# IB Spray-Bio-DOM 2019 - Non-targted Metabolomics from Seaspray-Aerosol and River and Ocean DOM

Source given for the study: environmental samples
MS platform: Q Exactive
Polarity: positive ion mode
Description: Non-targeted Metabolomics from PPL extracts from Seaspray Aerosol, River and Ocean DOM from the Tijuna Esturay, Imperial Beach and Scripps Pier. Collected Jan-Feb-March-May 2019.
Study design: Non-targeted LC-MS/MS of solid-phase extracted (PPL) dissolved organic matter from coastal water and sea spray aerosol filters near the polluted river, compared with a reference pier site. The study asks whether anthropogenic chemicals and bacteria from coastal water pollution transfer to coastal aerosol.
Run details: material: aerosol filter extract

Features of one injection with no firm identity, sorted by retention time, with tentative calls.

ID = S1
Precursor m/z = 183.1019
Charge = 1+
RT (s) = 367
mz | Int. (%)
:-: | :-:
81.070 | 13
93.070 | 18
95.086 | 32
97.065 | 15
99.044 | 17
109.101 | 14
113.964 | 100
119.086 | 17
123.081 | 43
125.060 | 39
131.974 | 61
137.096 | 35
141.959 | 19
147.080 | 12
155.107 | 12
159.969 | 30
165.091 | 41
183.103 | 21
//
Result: Ion C10H15O3+, likely [M+H]+ of C10H14O3; structure open. (p = 0.79).
Peaks:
81.070 C6H9+ (C4H6O3 lost)
93.070 C7H9+ (C3H6O3 lost)
95.086 C7H11+ (C3H4O3 lost)
97.065 C6H9O+ (C4H6O2 lost)
99.044 C5H7O2+ (C5H8O lost)
109.101 C8H13+ (C2H2O3 lost)
119.086 C9H11+ (CH2O2 + H2O lost)
123.081 C8H11O+ (C2H4O2 lost)
125.060 C7H9O2+ (C3H6O lost)
137.096 C9H13O+ (CH2O2 lost)
147.080 C10H11O+ (2 H2O lost)
155.107 C9H15O2+ (CO lost)
165.091 C10H13O2+ (H2O lost)
183.103 precursor

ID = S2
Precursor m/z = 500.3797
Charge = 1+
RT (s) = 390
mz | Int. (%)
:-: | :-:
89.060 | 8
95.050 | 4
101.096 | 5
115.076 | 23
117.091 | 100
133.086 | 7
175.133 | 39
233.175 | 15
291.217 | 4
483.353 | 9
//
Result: [M+NH4]+ of C24H50O9, probably PPG (8), CC(O)COC(C)COC(C)COC(C)COC(C)COC(C)COC(C)COC(C)CO. (p = 0.75).
Possible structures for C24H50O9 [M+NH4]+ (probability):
PPG (8), CC(O)COC(C)COC(C)COC(C)COC(C)COC(C)COC(C)COC(C)CO (0.75)
OCCCOCCCOCCCOCCCOCCCOCCCOCCCOCCCO (0.05)
CC(O)COC(C)COC(C)COC(C)COCC(C)OCC(C)OCC(C)OCC(C)O (0.04)
none of these (0.16)
Peaks:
89.060 C4H9O2+ (piece *COC(C)CO)
95.050 C6H7O+
101.096 C6H13O+
115.076 C6H11O2+
117.091 C6H13O2+
133.086 C6H13O3+
175.133 C9H19O3+
233.175 C12H25O4+
483.353 C24H51O9+ (NH3 lost)

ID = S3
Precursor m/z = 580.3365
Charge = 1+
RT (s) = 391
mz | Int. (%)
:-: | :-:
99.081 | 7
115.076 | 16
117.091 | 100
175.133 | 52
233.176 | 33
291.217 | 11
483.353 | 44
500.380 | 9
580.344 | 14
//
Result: Fragments with one fitting formula: 117.091 C6H13O2+, 115.076 C6H11O2+, 99.081 C6H11O+.

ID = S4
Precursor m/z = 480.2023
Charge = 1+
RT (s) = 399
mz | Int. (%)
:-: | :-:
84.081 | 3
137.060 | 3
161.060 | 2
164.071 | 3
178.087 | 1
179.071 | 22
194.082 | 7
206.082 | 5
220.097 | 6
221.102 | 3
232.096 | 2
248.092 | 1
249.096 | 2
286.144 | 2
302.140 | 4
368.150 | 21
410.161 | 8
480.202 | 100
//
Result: Tentative composition C22H35NNaO7S+. This ion alone may not settle the call. (p = 0.67).
Peaks:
84.081 C5H10N+
137.060 C8H9O2+
161.060 C10H9O2+
164.071 C9H10NO2+
178.087 C10H12NO2+
179.071 C10H11O3+
194.082 C10H12NO3+
206.082 C11H12NO3+
220.097 C12H14NO3+
232.096 C13H14NO3+
248.092 C13H14NO4+
249.096 C10H17O7+
302.140 C12H25NNaO4S+ (C10H10O3 lost)
368.150 C16H27NNaO5S+ (C6H8O2 lost)
410.161 C18H29NNaO6S+ (C4H6O lost)
480.202 precursor

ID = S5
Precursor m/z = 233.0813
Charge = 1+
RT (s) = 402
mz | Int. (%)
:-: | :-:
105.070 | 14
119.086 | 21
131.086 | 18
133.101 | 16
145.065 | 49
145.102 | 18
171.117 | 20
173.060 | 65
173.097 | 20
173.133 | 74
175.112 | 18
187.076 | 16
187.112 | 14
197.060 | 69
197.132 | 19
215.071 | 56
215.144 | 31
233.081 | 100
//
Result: The ion is C13H13O4+. (p = 1.00).
Peaks:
105.070 C8H9+ (C5H4O4 lost)
119.086 C9H11+ (C4H2O4 lost)
131.086 C10H11+ (C3H2O4 lost)
133.101 C10H13+ (C3O4 lost)
145.065 C10H9O+ (C3H4O3 lost)
145.102 C11H13+ (C2O4 lost)
173.060 C11H9O2+ (C2H4O2 lost)
187.076 C12H11O2+ (CH2O2 lost)
197.060 C13H9O2+ (2 H2O lost)
215.071 C13H11O3+ (H2O lost)
233.081 precursor

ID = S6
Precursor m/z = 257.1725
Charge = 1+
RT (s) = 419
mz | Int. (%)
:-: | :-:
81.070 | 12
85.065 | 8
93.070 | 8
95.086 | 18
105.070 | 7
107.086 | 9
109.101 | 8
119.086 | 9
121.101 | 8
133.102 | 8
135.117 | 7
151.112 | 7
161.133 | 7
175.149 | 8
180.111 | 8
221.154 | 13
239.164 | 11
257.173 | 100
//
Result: Ion C12H26NaO4+, likely [M+Na]+ of C12H26O4; structure open. This ion alone may not settle the call. (p = 0.87).
Peaks:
81.070 C6H9+ (C6H17NaO4 lost)
85.065 C5H9O+ (C7H17NaO3 lost)
93.070 C7H9+ (C5H17NaO4 lost)
95.086 C7H11+ (C5H15NaO4 lost)
105.070 C8H9+ (C4H17NaO4 lost)
107.086 C8H11+ (C4H15NaO4 lost)
109.101 C8H13+ (C4H13NaO4 lost)
119.086 C9H11+ (C3H15NaO4 lost)
121.101 C9H13+ (C3H13NaO4 lost)
133.102 C10H13+ (C2H13NaO4 lost)
135.117 C10H15+ (C2H11NaO4 lost)
151.112 C10H15O+ (C2H11NaO3 lost)
161.133 C12H17+ (H9NaO4 lost)
257.173 precursor

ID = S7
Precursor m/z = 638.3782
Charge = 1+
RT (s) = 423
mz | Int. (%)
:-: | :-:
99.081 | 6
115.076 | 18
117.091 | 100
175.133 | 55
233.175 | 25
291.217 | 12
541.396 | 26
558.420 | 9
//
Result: Fragments with one fitting formula: 117.091 C6H13O2+, 115.076 C6H11O2+, 99.081 C6H11O+.

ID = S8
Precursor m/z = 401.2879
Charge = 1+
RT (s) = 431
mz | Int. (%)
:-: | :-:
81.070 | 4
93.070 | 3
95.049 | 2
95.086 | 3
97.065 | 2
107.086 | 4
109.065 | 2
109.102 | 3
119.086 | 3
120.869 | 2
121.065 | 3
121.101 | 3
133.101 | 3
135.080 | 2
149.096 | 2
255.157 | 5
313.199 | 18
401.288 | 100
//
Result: Fragments with one fitting formula: 149.096 C10H13O+, 133.101 C10H13+, 121.101 C9H13+, 121.065 C8H9O+, 109.102 C8H13+, 109.065 C7H9O+, 107.086 C8H11+, 97.065 C6H9O+, 95.086 C7H11+, 95.049 C6H7O+, 93.070 C7H9+, 81.070 C6H9+. Formula candidates: C20H42NaO6+ 0.10.

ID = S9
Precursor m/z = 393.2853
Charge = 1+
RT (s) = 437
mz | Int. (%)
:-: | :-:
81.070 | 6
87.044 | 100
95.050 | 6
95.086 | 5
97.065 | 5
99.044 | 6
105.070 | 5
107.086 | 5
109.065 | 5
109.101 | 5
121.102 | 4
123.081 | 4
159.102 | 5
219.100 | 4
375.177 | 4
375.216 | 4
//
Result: Tentative composition C20H41O7+. This ion alone may not settle the call. (p = 0.60).
Peaks:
81.070 C6H9+
87.044 C4H7O2+
95.050 C6H7O+
95.086 C7H11+
97.065 C6H9O+
99.044 C5H7O2+
105.070 C8H9+
107.086 C8H11+
109.065 C7H9O+
109.101 C8H13+
121.102 C9H13+
123.081 C8H11O+
159.102 C8H15O3+

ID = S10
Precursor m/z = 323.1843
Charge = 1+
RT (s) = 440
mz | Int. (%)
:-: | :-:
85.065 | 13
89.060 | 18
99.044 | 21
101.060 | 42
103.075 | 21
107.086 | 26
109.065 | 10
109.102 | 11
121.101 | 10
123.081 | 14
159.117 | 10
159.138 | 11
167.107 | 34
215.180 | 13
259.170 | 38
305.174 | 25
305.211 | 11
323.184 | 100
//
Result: Neutral losses: H2O to 305.174, CH2O2 + H2O to 259.170. Fragments with one fitting formula: 167.107 C10H15O2+, 159.138 C9H19O2+, 159.117 C12H15+, 123.081 C8H11O+, 121.101 C9H13+, 109.102 C8H13+, 109.065 C7H9O+, 107.086 C8H11+, 103.075 C5H11O2+, 101.060 C5H9O2+, 99.044 C5H7O2+, 89.060 C4H9O2+, 85.065 C5H9O+. Possible markers: 89.060 (polyethylene glycol unit).

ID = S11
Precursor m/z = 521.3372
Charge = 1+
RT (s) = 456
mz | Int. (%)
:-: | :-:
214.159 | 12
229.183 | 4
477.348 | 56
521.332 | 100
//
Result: Neutral losses: CO2 to 477.348. Formula candidates: C32H45N2O4+ 0.85. If C32H45N2O4+: assigned ions: 477.348 C31H45N2O2+, 214.159 C15H20N+.

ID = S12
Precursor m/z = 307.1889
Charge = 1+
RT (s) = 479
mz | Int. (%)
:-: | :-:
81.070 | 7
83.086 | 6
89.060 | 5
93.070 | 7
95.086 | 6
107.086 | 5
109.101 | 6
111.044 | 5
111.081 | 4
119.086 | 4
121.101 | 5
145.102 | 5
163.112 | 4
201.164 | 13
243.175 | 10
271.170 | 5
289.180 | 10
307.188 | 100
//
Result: Fragments with one fitting formula: 163.112 C11H15O+, 121.101 C9H13+, 119.086 C9H11+, 111.081 C7H11O+, 111.044 C6H7O2+, 109.101 C8H13+, 107.086 C8H11+, 95.086 C7H11+, 93.070 C7H9+, 89.060 C4H9O2+, 83.086 C6H11+, 81.070 C6H9+. Possible markers: 89.060 (polyethylene glycol unit).

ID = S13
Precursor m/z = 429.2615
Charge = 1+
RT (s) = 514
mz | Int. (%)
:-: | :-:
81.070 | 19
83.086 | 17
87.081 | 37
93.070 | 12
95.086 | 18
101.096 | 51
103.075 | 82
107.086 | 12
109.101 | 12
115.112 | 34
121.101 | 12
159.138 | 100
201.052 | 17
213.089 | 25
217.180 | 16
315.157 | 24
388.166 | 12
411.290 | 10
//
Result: Tentative composition C24H38NaO5+. (p = 0.54).
Peaks:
81.070 C6H9+
83.086 C6H11+
87.081 C5H11O+
93.070 C7H9+
95.086 C7H11+
101.096 C6H13O+
103.075 C5H11O2+
107.086 C8H11+
109.101 C8H13+
115.112 C7H15O+
121.101 C9H13+
159.138 C9H19O2+
201.052 C10H10NaO3+
213.089 C12H14NaO2+
217.180 C12H25O3+
315.157 C17H24NaO4+ (C7H14O lost)

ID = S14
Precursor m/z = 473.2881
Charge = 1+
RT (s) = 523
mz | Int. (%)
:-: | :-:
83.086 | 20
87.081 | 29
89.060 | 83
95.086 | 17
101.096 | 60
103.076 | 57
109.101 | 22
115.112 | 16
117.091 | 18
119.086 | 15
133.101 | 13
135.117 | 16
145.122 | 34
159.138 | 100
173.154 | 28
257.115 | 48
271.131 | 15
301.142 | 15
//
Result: Fragments with one fitting formula: 173.154 C10H21O2+, 159.138 C9H19O2+, 145.122 C8H17O2+, 135.117 C10H15+, 133.101 C10H13+, 119.086 C9H11+, 117.091 C6H13O2+, 115.112 C7H15O+, 109.101 C8H13+, 103.076 C5H11O2+, 101.096 C6H13O+, 95.086 C7H11+, 89.060 C4H9O2+, 87.081 C5H11O+, 83.086 C6H11+. Possible markers: 89.060 (polyethylene glycol unit). Formula candidates: C26H42NaO6+ 0.15.

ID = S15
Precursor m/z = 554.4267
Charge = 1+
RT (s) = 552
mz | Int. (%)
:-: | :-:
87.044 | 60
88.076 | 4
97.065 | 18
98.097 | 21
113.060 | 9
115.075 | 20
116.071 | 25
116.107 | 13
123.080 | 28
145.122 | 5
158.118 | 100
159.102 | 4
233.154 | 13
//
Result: Formula candidates: C28H60NO9+ 0.78. If C28H60NO9+: peaks explained: 233.154 C15H21O2+, 159.102 C8H15O3+, 158.118 C8H16NO2+, 145.122 C8H17O2+, 123.080 C8H11O+, 115.075 C6H11O2+, 113.060 C6H9O2+, 97.065 C6H9O+, 87.044 C4H7O2+.
